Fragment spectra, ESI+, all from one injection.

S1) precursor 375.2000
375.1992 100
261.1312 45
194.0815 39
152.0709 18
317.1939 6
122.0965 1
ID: Tentative composition C16H32NaO8+. A better scan would help confirm this. It comes off at 319 s.

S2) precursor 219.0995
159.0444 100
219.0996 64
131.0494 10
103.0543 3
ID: Ion formula C11H16NaO3+; adduct and structure open. This ion alone may not settle the call. Some main peaks are unassigned, so the spectrum may be mixed. It comes off at 318 s.

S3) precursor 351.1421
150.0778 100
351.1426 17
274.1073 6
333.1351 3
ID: Low-mass fragments fit 150.0778 C6H8N5+. Formula candidates: C14H19N6O5+ 0.15. It comes off at 317 s.

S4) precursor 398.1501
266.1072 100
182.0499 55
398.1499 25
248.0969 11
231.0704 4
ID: [M+H]+ of C16H23N5O5S, probably 2-Methylthioribosyl-trans-zeatin, CSc1nc(NCC=C(C)CO)c2ncn(C3OC(CO)C(O)C3O)c2n1. Estimated probability 0.71. It comes off at 304 s.
Chance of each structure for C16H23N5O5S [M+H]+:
2-Methylthioribosyl-trans-zeatin, CSc1nc(NCC=C(C)CO)c2ncn(C3OC(CO)C(O)C3O)c2n1: 0.71
not listed: 0.29
Peaks:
m/z 398.1499 C16H24N5O5S+ precursor
m/z 266.1072 C11H16N5OS+
m/z 248.0969 C11H14N5S+
m/z 231.0704 C11H11N4S+
m/z 182.0499 C6H8N5S+

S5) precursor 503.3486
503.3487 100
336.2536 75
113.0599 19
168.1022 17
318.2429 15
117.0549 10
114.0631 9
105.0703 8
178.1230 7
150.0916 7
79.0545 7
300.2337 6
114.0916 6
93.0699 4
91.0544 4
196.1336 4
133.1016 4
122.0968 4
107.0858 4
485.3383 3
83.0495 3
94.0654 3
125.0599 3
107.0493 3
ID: Likely formula C29H46N2O5 ([M+H]+, ion C29H47N2O5+). Estimated probability 0.83. It comes off at 319 s.
Peaks:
m/z 503.3487 C29H47N2O5+ precursor
m/z 485.3383 C29H45N2O4+
m/z 336.2536 C20H34NO3+
m/z 318.2429 C20H32NO2+
m/z 300.2337 C20H30NO+
m/z 196.1336 C11H18NO2+
m/z 178.1230 C11H16NO+
m/z 168.1022 C9H14NO2+
m/z 150.0916 C9H12NO+
m/z 133.1016 C10H13+
m/z 122.0968 C8H12N+
m/z 117.0549 C5H9O3+
m/z 114.0916 C6H12NO+
m/z 113.0599 C6H9O2+
m/z 107.0858 C8H11+
m/z 105.0703 C8H9+
m/z 93.0699 C7H9+
m/z 91.0544 C7H7+
m/z 83.0495 C5H7O+
m/z 79.0545 C6H7+

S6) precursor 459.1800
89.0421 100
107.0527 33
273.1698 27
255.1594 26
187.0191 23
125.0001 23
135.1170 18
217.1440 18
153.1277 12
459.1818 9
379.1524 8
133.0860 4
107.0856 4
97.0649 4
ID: Low-mass fragments fit 153.1277 C10H17O+, 135.1170 C10H15+. Formula candidates: C23H32NaO6S+ 0.10. It comes off at 323 s.

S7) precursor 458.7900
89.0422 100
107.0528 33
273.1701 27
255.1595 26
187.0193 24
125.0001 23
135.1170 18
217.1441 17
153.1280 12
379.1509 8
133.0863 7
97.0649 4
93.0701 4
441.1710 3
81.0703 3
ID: Low-mass fragments fit 153.1280 C10H17O+, 135.1170 C10H15+, 133.0863 C6H13O3+. It comes off at 324 s.

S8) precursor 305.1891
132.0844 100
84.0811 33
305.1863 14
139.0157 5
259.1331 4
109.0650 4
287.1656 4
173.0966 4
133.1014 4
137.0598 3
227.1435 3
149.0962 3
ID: Tentative composition C17H25N2O3+. Some main peaks are unassigned, so the spectrum may be mixed. It comes off at 304 s.

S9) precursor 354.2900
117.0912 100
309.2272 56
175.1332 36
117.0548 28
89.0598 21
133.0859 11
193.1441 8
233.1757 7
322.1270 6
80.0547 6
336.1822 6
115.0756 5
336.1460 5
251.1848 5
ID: Low-mass fragments fit 133.0859 C6H13O3+, 117.0912 C6H13O2+, 117.0548 C5H9O3+, 115.0756 C6H11O2+, 89.0598 C4H9O2+. It comes off at 329 s.

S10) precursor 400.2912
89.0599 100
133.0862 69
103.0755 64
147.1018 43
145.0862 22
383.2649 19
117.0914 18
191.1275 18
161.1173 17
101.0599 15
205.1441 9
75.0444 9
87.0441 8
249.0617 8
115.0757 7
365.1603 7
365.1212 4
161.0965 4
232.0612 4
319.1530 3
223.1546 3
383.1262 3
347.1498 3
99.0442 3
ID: Likely formula C18H38O8 ([M+NH4]+, ion C18H42NO8+). Estimated probability 0.83. It comes off at 319 s.
Peaks:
m/z 383.2649 C18H39O8+
m/z 205.1441 C10H21O4+
m/z 191.1275 C9H19O4+
m/z 161.1173 C8H17O3+
m/z 147.1018 C7H15O3+
m/z 145.0862 C7H13O3+
m/z 133.0862 C6H13O3+
m/z 117.0914 C6H13O2+
m/z 115.0757 C6H11O2+
m/z 103.0755 C5H11O2+
m/z 101.0599 C5H9O2+
m/z 89.0599 C4H9O2+
m/z 87.0441 C4H7O2+
m/z 75.0444 C3H7O2+

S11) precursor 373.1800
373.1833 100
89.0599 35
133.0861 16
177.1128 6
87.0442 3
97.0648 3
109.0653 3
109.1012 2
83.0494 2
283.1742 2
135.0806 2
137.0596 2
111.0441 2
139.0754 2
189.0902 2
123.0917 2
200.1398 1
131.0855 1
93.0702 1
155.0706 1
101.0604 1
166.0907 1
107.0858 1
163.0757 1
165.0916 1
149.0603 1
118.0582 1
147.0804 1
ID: Low-mass fragments fit 135.0806 C9H11O+, 133.0861 C6H13O3+, 109.1012 C8H13+, 109.0653 C7H9O+, 97.0648 C6H9O+, 89.0599 C4H9O2+, 87.0442 C4H7O2+, 83.0494 C5H7O+. Formula candidates: C17H29N2O5S+ 0.12. It comes off at 298 s.

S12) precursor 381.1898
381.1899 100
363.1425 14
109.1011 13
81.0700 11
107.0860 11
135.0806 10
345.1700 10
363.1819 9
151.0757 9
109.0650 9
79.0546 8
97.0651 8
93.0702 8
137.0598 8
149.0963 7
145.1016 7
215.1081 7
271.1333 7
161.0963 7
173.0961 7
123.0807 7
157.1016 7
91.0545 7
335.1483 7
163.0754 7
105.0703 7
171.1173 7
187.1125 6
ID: Tentative composition C20H29O7+. A better scan would help confirm this. Estimated probability 0.65. It comes off at 331 s.
Peaks:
m/z 381.1899 C20H29O7+ precursor
m/z 363.1819 C20H27O6+
m/z 345.1700 C20H25O5+
m/z 335.1483 C18H23O6+
m/z 271.1333 C17H19O3+
m/z 187.1125 C13H15O+
m/z 173.0961 C12H13O+
m/z 171.1173 C13H15+
m/z 163.0754 C10H11O2+
m/z 161.0963 C11H13O+
m/z 157.1016 C12H13+
m/z 151.0757 C9H11O2+
m/z 149.0963 C10H13O+
m/z 145.1016 C11H13+
m/z 137.0598 C8H9O2+
m/z 135.0806 C9H11O+
m/z 123.0807 C8H11O+
m/z 109.1011 C8H13+
m/z 109.0650 C7H9O+
m/z 107.0860 C8H11+
m/z 105.0703 C8H9+
m/z 97.0651 C6H9O+
m/z 93.0702 C7H9+
m/z 91.0545 C7H7+
m/z 81.0700 C6H9+
m/z 79.0546 C6H7+

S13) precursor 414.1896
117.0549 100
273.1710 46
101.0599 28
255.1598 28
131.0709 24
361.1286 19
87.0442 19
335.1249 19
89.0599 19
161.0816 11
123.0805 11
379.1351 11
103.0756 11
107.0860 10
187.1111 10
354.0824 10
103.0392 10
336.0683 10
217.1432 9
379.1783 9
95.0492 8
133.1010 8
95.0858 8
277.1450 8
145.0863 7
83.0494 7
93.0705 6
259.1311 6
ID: Tentative composition C21H29NNaO6+. This ion alone may not settle the call. Estimated probability 0.64. It comes off at 320 s.
Peaks:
m/z 273.1710 C14H25O5+
m/z 259.1311 C14H20NaO3+
m/z 255.1598 C14H23O4+
m/z 217.1432 C11H21O4+
m/z 187.1111 C13H15O+
m/z 161.0816 C7H13O4+
m/z 145.0863 C7H13O3+
m/z 133.1010 C10H13+
m/z 131.0709 C6H11O3+
m/z 123.0805 C8H11O+
m/z 117.0549 C5H9O3+
m/z 107.0860 C8H11+
m/z 103.0756 C5H11O2+
m/z 103.0392 C4H7O3+
m/z 101.0599 C5H9O2+
m/z 95.0858 C7H11+
m/z 95.0492 C6H7O+
m/z 93.0705 C7H9+
m/z 87.0442 C4H7O2+
m/z 83.0494 C5H7O+

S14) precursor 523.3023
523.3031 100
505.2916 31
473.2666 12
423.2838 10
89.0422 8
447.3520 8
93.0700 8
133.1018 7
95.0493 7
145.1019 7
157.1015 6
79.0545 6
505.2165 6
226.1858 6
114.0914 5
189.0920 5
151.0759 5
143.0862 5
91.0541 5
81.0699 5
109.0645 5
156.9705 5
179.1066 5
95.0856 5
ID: Tentative composition C27H43N2O8+. A better scan would help confirm this. Estimated probability 0.80. It comes off at 332 s.
Peaks:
m/z 523.3031 C27H43N2O8+ precursor
m/z 505.2916 C27H41N2O7+
m/z 473.2666 C26H37N2O6+
m/z 189.0920 C12H13O2+
m/z 179.1066 C11H15O2+
m/z 157.1015 C12H13+
m/z 151.0759 C9H11O2+
m/z 145.1019 C11H13+
m/z 143.0862 C11H11+
m/z 133.1018 C10H13+
m/z 114.0914 C6H12NO+
m/z 109.0645 C7H9O+
m/z 95.0856 C7H11+
m/z 95.0493 C6H7O+
m/z 93.0700 C7H9+
m/z 91.0541 C7H7+
m/z 81.0699 C6H9+
m/z 79.0545 C6H7+

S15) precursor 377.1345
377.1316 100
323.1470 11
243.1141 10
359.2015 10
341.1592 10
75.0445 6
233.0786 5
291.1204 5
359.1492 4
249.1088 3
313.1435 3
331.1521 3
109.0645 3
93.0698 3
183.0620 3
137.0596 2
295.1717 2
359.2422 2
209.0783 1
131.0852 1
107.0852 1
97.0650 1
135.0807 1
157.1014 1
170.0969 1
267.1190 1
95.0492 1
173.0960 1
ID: Low-mass fragments fit 170.0969 C12H12N+, 157.1014 C12H13+, 135.0807 C9H11O+, 131.0852 C10H11+, 107.0852 C8H11+, 97.0650 C6H9O+, 95.0492 C6H7O+, 93.0698 C7H9+, 75.0445 C3H7O2+. It comes off at 310 s.

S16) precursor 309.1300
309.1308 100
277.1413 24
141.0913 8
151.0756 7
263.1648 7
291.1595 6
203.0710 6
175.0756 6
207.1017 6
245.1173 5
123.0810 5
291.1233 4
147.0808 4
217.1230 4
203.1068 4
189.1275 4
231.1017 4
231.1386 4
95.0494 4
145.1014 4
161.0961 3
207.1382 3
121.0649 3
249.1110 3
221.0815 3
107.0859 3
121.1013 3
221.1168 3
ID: Tentative composition C14H22NaO6+. This ion alone may not settle the call. Estimated probability 0.74. It comes off at 311 s.
Peaks:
m/z 309.1308 C14H22NaO6+ precursor
m/z 249.1110 C12H18NaO4+
m/z 231.1017 C14H15O3+
m/z 221.1168 C13H17O3+
m/z 221.0815 C12H13O4+
m/z 217.1230 C14H17O2+
m/z 207.1382 C13H19O2+
m/z 207.1017 C12H15O3+
m/z 203.1068 C13H15O2+
m/z 203.0710 C12H11O3+
m/z 189.1275 C13H17O+
m/z 175.0756 C11H11O2+
m/z 161.0961 C11H13O+
m/z 151.0756 C9H11O2+
m/z 147.0808 C10H11O+
m/z 145.1014 C11H13+
m/z 141.0913 C8H13O2+
m/z 123.0810 C8H11O+
m/z 121.1013 C9H13+
m/z 121.0649 C8H9O+
m/z 107.0859 C8H11+
m/z 95.0494 C6H7O+

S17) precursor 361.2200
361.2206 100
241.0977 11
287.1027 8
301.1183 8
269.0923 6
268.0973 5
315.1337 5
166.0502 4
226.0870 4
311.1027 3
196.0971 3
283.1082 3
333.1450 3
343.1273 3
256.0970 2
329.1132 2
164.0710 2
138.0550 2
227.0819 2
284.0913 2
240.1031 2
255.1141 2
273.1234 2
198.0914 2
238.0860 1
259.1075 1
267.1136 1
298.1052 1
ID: Ion formula C16H34NaO7+; adduct and structure open. This ion alone may not settle the call. It comes off at 298 s.

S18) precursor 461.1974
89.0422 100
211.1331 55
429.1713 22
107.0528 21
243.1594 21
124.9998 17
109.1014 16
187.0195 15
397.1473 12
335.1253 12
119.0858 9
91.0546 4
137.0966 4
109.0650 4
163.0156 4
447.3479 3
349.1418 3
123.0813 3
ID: Losses from the precursor: CH4O to 429.1713. Low-mass fragments fit 119.0858 C9H11+, 109.1014 C8H13+. It comes off at 320 s.

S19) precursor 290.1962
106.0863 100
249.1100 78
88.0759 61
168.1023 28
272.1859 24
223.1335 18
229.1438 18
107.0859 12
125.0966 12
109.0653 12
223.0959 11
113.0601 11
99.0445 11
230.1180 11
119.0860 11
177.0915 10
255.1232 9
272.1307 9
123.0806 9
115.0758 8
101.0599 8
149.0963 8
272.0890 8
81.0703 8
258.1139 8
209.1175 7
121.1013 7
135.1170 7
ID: Losses from the precursor: H2O to 272.1859. Low-mass fragments fit 125.0966 C8H13O+, 115.0758 C6H11O2+, 113.0601 C6H9O2+, 106.0863 C4H12NO2+, 101.0599 C5H9O2+, 99.0445 C5H7O2+, 88.0759 C4H10NO+, 81.0703 C6H9+. It comes off at 326 s.

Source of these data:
Source: Pseudo-nitzschia delicatissima
MS platform: Q-Exactive
Extract: unfiltered
Material: culture dissolved organic matter
Project: Pseudonitzschia Metabolomes
Repository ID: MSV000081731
